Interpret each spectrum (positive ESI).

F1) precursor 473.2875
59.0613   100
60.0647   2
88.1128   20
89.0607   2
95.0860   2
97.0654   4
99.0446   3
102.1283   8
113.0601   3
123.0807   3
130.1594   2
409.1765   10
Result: By mass alone: 102.1283 C6H16N+, 88.1128 C5H14N+, 59.0613 C2H7N2+. No confident formula. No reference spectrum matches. It comes off at 1.9 min.

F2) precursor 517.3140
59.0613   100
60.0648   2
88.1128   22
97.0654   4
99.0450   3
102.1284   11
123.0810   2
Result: By mass alone: 102.1284 C6H16N+, 88.1128 C5H14N+, 59.0613 C2H7N2+. No confident formula. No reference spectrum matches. It comes off at 1.9 min.

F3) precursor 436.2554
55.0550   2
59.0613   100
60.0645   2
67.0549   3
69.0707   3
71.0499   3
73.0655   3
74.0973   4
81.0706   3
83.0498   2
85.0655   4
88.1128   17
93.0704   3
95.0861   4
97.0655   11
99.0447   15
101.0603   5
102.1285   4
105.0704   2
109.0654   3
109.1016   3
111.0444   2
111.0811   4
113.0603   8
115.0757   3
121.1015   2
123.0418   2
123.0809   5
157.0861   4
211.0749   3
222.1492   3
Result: Best ion formula, uncertain: C20H38NO9+. This spectrum alone may not be enough to confirm it. Some main peaks are unassigned, so the spectrum may be mixed. It comes off at 1.9 min.

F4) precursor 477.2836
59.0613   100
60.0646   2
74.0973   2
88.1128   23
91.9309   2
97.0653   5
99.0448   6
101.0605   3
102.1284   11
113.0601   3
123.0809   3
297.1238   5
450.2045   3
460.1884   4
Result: By mass alone: 102.1284 C6H16N+, 99.0448 C5H7O2+, 88.1128 C5H14N+, 59.0613 C2H7N2+. No confident formula. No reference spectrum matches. It comes off at 1.9 min.

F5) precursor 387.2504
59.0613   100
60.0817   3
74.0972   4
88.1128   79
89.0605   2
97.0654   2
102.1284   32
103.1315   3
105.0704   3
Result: By mass alone: 102.1284 C6H16N+, 88.1128 C5H14N+, 59.0613 C2H7N2+. Formula candidates: C19H35N2O6+ (score 0.18, explains 89%). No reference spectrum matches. It comes off at 2.0 min.

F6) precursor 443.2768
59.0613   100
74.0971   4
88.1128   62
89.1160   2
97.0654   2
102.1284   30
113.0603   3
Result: By mass alone: 102.1284 C6H16N+, 88.1128 C5H14N+, 59.0613 C2H7N2+. Formula candidates: C22H39N2O7+ (score 0.09, explains 93%). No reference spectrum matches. It comes off at 2.0 min.

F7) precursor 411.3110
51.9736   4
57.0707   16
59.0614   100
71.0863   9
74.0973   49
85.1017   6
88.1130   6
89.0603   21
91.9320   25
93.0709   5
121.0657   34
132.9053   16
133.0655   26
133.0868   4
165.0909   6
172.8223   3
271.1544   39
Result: Best ion formula, uncertain: C24H43O5+. This ion alone may not settle the call. Some main peaks are unassigned, so the spectrum may be mixed. It comes off at 3.9 min.

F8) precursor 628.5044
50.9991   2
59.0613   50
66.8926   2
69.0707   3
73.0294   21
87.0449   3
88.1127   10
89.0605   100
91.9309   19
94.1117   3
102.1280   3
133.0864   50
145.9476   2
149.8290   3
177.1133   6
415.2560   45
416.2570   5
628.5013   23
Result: By mass alone: 89.0605 C4H9O2+, 88.1127 C5H14N+, 73.0294 C3H5O2+, 59.0613 C2H7N2+. Commonly read as 89.0605 (polyethylene glycol unit), though other structures fit. No confident formula. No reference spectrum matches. It comes off at 4.5 min.

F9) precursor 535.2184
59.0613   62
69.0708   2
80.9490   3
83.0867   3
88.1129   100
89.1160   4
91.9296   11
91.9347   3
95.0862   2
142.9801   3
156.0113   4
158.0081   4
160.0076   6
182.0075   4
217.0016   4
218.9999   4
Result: By mass alone: 88.1129 C5H14N+, 59.0613 C2H7N2+. No confident formula. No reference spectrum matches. It comes off at 6.0 min.

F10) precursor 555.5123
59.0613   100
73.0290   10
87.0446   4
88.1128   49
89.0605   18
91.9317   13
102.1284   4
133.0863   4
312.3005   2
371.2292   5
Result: By mass alone: 89.0605 C4H9O2+, 88.1128 C5H14N+, 73.0290 C3H5O2+, 59.0613 C2H7N2+. Commonly read as 89.0605 (polyethylene glycol unit), though other structures fit. Formula candidates: C33H67N2O4+ (score 0.27, explains 81%). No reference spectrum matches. It comes off at 6.0 min.

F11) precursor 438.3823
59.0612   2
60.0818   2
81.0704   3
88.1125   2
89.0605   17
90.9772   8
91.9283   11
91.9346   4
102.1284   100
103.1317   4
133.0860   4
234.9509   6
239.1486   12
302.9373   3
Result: Best ion formula, uncertain: C23H52NO6+. Likely class: Organooxygen compounds. (p = 0.76). It comes off at 8.6 min.
Peak formulas, by exact mass: 239.1486: C10H23O6+ (C13H29N lost)

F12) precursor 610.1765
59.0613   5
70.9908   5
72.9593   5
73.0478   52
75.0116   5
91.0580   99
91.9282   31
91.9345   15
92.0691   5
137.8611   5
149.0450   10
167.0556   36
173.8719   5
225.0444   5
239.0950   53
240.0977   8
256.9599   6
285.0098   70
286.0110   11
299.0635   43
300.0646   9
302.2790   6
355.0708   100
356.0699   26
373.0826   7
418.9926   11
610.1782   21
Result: Reads as siloxane background ion. (p = 0.95). It comes off at 10.5 min.

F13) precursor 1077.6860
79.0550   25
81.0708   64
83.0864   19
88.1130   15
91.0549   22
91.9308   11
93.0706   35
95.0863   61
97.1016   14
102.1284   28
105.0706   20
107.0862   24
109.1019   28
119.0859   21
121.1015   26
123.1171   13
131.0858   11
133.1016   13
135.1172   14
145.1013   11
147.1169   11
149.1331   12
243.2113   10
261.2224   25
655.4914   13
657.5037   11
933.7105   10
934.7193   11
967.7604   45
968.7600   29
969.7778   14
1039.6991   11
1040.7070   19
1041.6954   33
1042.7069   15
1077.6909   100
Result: By mass alone: 149.1331 C11H17+, 147.1169 C11H15+, 145.1013 C11H13+, 135.1172 C10H15+, 133.1016 C10H13+, 131.0858 C10H11+, 123.1171 C9H15+, 121.1015 C9H13+, 119.0859 C9H11+, 109.1019 C8H13+, 107.0862 C8H11+, 105.0706 C8H9+, 102.1284 C6H16N+, 97.1016 C7H13+, 95.0863 C7H11+, 93.0706 C7H9+, 91.0549 C7H7+, 88.1130 C5H14N+, 83.0864 C6H11+, 81.0708 C6H9+, 79.0550 C6H7+. Commonly read as 91.0549 (benzyl or tropylium), though other structures fit. No confident formula. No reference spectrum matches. It comes off at 14.2 min.

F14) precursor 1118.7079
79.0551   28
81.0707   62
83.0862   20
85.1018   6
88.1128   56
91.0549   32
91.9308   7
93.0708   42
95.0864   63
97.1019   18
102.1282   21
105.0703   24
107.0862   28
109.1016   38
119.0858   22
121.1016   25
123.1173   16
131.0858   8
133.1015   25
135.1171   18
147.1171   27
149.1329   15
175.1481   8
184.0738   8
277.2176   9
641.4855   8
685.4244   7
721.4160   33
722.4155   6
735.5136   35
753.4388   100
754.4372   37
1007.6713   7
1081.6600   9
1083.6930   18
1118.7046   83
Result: By mass alone: 149.1329 C11H17+, 147.1171 C11H15+, 135.1171 C10H15+, 133.1015 C10H13+, 131.0858 C10H11+, 123.1173 C9H15+, 121.1016 C9H13+, 119.0858 C9H11+, 109.1016 C8H13+, 107.0862 C8H11+, 105.0703 C8H9+, 102.1282 C6H16N+, 97.1019 C7H13+, 95.0864 C7H11+, 93.0708 C7H9+, 91.0549 C7H7+, 88.1128 C5H14N+, 85.1018 C6H13+, 83.0862 C6H11+, 81.0707 C6H9+, 79.0551 C6H7+. Commonly read as 91.0549 (benzyl or tropylium), though other structures fit. No confident formula. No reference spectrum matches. It comes off at 14.3 min.

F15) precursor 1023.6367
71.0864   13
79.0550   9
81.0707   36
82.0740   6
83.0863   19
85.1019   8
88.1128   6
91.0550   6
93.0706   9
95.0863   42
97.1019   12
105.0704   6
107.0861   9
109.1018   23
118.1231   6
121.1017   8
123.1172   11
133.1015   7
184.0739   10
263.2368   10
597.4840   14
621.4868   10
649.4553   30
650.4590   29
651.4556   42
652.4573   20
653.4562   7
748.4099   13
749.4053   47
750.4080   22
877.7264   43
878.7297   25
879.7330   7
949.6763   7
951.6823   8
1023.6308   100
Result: By mass alone: 133.1015 C10H13+, 123.1172 C9H15+, 121.1017 C9H13+, 118.1231 C6H16NO+, 109.1018 C8H13+, 107.0861 C8H11+, 105.0704 C8H9+, 97.1019 C7H13+, 95.0863 C7H11+, 93.0706 C7H9+, 91.0550 C7H7+, 88.1128 C5H14N+, 85.1019 C6H13+, 83.0863 C6H11+, 81.0707 C6H9+, 79.0550 C6H7+, 71.0864 C5H11+. No confident formula. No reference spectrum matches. It comes off at 16.1 min.

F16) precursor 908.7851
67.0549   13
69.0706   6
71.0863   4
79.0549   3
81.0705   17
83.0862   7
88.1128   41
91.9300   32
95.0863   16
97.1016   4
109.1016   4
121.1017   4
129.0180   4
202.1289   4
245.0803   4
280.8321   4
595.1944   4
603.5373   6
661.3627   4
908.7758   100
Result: By mass alone: 121.1017 C9H13+, 109.1016 C8H13+, 97.1016 C7H13+, 95.0863 C7H11+, 88.1128 C5H14N+, 83.0862 C6H11+, 81.0705 C6H9+, 79.0549 C6H7+, 71.0863 C5H11+, 69.0706 C5H9+, 67.0549 C5H7+. No confident formula. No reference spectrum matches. It comes off at 17.0 min.

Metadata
Organism or sample type: Homo sapiens
Instrument: Q-Exactive
Preparation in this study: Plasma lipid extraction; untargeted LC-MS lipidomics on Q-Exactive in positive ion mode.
This injection: clinical group: early-stage lung cancer; method: positive mode LC-MS, Q-Exactive; material: plasma
Study: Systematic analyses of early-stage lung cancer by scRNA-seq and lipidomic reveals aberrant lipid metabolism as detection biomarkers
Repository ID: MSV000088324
